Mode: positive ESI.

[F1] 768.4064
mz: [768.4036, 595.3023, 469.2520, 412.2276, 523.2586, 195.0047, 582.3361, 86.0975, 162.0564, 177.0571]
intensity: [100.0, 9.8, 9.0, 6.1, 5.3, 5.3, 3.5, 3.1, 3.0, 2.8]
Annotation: No confident match or formula. Elutes at 4.0 min.

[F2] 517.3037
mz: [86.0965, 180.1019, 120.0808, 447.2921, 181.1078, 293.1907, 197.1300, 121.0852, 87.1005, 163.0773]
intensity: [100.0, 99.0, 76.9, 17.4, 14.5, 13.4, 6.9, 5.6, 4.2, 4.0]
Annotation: Low-mass fragments fit 120.0808 C8H10N+, 86.0965 C5H12N+. Possible markers: 120.0808 (phenylalanine immonium), 86.0965 (leucine or isoleucine immonium). Elutes at 3.9 min.

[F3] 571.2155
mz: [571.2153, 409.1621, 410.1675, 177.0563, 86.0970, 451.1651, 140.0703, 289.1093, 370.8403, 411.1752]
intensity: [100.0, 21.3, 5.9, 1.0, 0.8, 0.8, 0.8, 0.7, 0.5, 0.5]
ion: ["C28H36NaO11+ precursor", "C22H26NaO6+", null, null, null, null, null, null, null, null]
Annotation: Tentative composition C28H36NaO11+. This scan alone may not settle the call. Elutes at 3.8 min.

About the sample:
Organism or sample type: Zea mays with Bacillus subtilis
Acquired on: Q-Exactive
Study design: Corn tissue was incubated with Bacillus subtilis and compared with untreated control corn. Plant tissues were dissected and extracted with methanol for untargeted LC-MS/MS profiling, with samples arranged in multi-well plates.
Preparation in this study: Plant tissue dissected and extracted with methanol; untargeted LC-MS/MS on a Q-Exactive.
Extract: methanol
Treatment: Bacillus subtilis inoculation
Material: corn plant tissue
Project: Corn-Bacillus Interaction V
Accession: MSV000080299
